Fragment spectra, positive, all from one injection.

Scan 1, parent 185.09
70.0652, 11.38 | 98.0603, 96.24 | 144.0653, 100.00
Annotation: Small ions: 144.0653 C6H10NO3+, 70.0652 C4H8N+. Retention 8.4 min.

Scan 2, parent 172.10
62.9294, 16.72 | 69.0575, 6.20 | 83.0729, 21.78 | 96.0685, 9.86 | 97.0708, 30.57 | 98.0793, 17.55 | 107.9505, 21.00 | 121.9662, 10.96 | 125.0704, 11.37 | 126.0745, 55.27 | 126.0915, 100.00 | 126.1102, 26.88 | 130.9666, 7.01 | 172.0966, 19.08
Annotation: Not annotated. Retention 8.4 min.

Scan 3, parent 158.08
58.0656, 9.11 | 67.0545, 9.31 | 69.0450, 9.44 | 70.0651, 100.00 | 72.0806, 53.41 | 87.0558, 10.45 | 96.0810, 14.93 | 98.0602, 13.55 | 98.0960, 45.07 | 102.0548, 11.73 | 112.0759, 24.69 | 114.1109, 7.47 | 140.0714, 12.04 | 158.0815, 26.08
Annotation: Small ions: 112.0759 C6H10NO+, 102.0548 C4H8NO2+, 98.0960 C6H12N+, 98.0602 C5H8NO+, 96.0810 C6H10N+, 87.0558 C3H7N2O+, 72.0806 C4H10N+, 70.0651 C4H8N+, 67.0545 C5H7+, 58.0656 C3H8N+. Retention 8.4 min.

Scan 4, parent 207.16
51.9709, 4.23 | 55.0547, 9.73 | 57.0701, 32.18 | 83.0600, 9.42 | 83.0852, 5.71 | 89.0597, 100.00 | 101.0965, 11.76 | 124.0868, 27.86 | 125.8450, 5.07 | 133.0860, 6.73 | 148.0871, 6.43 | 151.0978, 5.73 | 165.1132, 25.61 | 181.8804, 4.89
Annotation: Small ions: 165.1132 C8H13N4+, 151.0978 C7H11N4+, 148.0871 C8H10N3+, 133.0860 C6H13O3+, 124.0868 C6H10N3+, 101.0965 C6H13O+, 89.0597 C4H9O2+, 83.0600 C4H7N2+, 57.0701 C4H9+. Retention 8.4 min.

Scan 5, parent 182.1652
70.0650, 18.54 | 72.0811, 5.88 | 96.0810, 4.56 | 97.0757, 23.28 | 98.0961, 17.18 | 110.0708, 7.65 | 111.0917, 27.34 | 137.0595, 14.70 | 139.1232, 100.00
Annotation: Small ions: 139.1232 C8H15N2+, 111.0917 C6H11N2+, 98.0961 C6H12N+, 97.0757 C5H9N2+, 72.0811 C4H10N+, 70.0650 C4H8N+. Retention 8.4 min.

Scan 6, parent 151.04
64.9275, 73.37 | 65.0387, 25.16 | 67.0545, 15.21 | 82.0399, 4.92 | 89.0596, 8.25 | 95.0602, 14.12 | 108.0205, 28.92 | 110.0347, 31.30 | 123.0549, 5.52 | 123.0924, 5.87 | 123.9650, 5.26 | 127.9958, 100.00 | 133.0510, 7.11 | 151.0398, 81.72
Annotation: Small ions: 89.0596 C4H9O2+, 65.0387 C5H5+. Retention 8.4 min.

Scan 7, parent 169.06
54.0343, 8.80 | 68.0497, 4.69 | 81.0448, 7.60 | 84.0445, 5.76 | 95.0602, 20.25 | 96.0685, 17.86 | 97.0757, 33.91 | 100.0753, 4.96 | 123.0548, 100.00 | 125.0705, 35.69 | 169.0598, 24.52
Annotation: Small ions: 125.0705 C6H9N2O+, 123.0548 C6H7N2O+, 97.0757 C5H9N2+, 95.0602 C5H7N2+, 84.0445 C4H6NO+, 81.0448 C4H5N2+, 54.0343 C3H4N+. Retention 8.5 min.

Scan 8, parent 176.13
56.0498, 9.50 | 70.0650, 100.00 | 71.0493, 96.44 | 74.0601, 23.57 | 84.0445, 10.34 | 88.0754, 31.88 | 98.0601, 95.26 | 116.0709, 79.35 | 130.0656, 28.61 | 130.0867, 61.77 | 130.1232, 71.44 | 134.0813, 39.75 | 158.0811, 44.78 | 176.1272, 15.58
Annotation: Small ions: 134.0813 C5H12NO3+, 130.0867 C6H12NO2+, 116.0709 C5H10NO2+, 74.0601 C3H8NO+, 71.0493 C4H7O+, 56.0498 C3H6N+. Retention 8.5 min.

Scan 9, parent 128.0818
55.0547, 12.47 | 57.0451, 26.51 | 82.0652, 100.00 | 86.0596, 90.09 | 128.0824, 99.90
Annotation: Small ions: 86.0596 C4H8NO+, 82.0652 C5H8N+, 57.0451 C2H5N2+, 55.0547 C4H7+. Retention 8.5 min.

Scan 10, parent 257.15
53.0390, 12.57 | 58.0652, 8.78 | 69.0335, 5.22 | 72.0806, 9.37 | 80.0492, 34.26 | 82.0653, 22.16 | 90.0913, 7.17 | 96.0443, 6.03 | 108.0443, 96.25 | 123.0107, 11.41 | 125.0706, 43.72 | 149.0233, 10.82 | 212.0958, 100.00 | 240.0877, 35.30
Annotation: Small ions: 125.0706 C6H9N2O+, 108.0443 C6H6NO+, 96.0443 C5H6NO+, 90.0913 C4H12NO+, 82.0653 C5H8N+, 80.0492 C5H6N+, 72.0806 C4H10N+, 69.0335 C4H5O+, 58.0652 C3H8N+, 53.0390 C4H5+. Retention 8.5 min.

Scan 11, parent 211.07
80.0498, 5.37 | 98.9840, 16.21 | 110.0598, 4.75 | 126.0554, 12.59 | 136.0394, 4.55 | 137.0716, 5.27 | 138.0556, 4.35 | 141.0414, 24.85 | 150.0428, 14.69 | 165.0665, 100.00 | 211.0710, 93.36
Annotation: Small ions: 126.0554 C6H8NO2+, 80.0498 C5H6N+. Retention 8.5 min.

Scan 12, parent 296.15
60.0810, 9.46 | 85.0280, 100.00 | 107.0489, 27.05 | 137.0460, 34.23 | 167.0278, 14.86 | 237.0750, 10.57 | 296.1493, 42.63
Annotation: Small ions: 137.0460 C5H5N4O+, 107.0489 C7H7O+, 85.0280 C4H5O2+, 60.0810 C3H10N+. Retention 8.5 min.

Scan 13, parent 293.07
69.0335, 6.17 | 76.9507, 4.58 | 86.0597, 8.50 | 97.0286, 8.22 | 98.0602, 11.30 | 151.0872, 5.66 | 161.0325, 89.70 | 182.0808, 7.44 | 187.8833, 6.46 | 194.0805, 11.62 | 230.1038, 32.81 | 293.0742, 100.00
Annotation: Small ions: 98.0602 C5H8NO+, 97.0286 C5H5O2+, 86.0597 C4H8NO+, 69.0335 C4H5O+. Retention 8.5 min.

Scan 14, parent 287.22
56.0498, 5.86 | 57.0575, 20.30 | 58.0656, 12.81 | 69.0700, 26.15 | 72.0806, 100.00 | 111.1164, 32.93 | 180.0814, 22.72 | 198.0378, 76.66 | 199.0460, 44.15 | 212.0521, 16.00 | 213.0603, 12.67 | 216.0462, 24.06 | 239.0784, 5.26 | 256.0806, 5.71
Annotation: Small ions: 111.1164 C8H15+, 72.0806 C4H10N+, 69.0700 C5H9+, 58.0656 C3H8N+, 56.0498 C3H6N+. Retention 8.5 min.

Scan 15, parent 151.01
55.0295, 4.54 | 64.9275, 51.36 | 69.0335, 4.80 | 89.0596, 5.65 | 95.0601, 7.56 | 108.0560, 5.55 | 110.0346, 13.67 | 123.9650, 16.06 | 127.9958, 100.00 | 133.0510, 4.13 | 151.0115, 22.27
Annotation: Not annotated. Retention 8.5 min.

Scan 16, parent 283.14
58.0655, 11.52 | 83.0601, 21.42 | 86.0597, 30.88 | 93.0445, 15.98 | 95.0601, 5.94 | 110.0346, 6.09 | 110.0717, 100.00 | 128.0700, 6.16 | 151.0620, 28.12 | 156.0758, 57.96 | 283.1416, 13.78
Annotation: Small ions: 110.0717 C5H8N3+, 110.0346 C4H4N3O+, 95.0601 C5H7N2+, 93.0445 C5H5N2+, 86.0597 C4H8NO+, 83.0601 C4H7N2+, 58.0655 C3H8N+. Retention 8.5 min.

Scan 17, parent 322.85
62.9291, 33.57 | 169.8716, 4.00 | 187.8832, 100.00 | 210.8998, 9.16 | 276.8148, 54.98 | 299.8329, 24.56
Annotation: Reads as inorganic or metal-containing ion. Retention 8.6 min.

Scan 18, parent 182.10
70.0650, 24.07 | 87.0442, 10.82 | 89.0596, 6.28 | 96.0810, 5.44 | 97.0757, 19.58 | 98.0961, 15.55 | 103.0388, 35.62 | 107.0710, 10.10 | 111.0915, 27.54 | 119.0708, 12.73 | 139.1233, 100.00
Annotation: Small ions: 98.0961 C6H12N+, 96.0810 C6H10N+, 70.0650 C4H8N+. Retention 8.6 min.

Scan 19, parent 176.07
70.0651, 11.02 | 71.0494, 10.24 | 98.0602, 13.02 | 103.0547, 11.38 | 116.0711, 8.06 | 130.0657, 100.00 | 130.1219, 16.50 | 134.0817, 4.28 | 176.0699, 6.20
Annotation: Small ions: 103.0547 C8H7+, 98.0602 C5H8NO+, 71.0494 C4H7O+, 70.0651 C4H8N+. Retention 8.6 min.

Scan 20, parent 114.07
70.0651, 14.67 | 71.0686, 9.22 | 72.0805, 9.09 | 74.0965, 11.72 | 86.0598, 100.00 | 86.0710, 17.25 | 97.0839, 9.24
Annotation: Unknown. Retention 8.6 min.

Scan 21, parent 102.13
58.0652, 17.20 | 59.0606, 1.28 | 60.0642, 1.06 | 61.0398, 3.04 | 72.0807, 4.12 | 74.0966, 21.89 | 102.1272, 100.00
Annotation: Not annotated. Retention 8.6 min.

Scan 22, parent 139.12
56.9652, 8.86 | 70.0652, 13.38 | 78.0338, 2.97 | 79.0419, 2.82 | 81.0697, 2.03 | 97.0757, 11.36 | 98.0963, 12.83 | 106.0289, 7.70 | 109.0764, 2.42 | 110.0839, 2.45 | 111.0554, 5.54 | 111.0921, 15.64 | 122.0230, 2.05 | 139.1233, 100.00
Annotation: Possibly a dimer of the ion at 70.0652. Retention 8.6 min.

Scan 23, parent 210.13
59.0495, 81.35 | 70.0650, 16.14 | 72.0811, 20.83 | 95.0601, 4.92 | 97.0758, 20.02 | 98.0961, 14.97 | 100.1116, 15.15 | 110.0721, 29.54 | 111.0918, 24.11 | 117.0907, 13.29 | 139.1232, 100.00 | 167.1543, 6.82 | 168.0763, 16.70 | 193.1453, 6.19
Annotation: Small ions: 100.1116 C6H14N+, 98.0961 C6H12N+, 72.0811 C4H10N+, 70.0650 C4H8N+. Retention 8.6 min.

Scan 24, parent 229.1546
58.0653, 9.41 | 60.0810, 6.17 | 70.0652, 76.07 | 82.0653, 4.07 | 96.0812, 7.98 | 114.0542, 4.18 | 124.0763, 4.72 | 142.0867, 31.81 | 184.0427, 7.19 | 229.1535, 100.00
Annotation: Small ions: 142.0867 C7H12NO2+, 96.0812 C6H10N+, 82.0653 C5H8N+, 70.0652 C4H8N+, 60.0810 C3H10N+, 58.0653 C3H8N+. Retention 8.6 min.

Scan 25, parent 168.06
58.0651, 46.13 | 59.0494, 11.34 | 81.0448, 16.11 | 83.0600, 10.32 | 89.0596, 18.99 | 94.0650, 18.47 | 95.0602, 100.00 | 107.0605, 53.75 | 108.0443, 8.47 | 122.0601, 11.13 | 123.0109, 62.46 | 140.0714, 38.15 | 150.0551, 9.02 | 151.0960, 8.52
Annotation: Small ions: 107.0605 C6H7N2+, 95.0602 C5H7N2+, 94.0650 C6H8N+, 83.0600 C4H7N2+, 81.0448 C4H5N2+. Retention 8.6 min.

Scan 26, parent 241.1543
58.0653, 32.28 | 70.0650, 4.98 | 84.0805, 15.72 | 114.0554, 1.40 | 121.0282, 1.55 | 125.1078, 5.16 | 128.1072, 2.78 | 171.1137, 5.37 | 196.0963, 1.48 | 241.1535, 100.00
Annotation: Small ions: 128.1072 C7H14NO+, 125.1078 C7H13N2+, 84.0805 C5H10N+, 70.0650 C4H8N+, 58.0653 C3H8N+. Retention 8.6 min.

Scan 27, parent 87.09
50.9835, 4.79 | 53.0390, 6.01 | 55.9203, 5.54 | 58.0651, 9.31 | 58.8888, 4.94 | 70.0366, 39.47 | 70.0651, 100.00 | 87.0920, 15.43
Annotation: Small ions: 70.0651 C4H8N+, 58.0651 C3H8N+. Retention 8.6 min.

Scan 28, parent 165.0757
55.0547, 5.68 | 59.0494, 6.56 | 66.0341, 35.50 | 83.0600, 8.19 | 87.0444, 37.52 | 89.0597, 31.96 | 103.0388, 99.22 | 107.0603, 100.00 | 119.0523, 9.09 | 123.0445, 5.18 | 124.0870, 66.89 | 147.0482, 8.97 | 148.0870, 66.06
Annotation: Small ions: 107.0603 C6H7N2+, 103.0388 C4H7O3+, 89.0597 C4H9O2+, 87.0444 C4H7O2+, 83.0600 C4H7N2+, 66.0341 C4H4N+, 59.0494 C3H7O+, 55.0547 C4H7+. Retention 8.6 min.

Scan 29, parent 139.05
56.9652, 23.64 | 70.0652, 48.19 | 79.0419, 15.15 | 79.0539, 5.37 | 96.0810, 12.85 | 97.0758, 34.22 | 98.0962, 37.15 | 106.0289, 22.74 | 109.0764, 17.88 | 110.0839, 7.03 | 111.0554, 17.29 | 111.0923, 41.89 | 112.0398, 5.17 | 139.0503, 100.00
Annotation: Small ions: 111.0554 C5H7N2O+. Retention 8.6 min.

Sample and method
Species: Homo sapiens
Mass spectrometer: Q Exactive
Method: pHILIC, Q Exactive, positive mode MS/MS
Material: urine
Extract: chloroform/methanol/water (1:3:1)
Clinical group: resistant hypertension patients
Smoking: NonSmoker
Project: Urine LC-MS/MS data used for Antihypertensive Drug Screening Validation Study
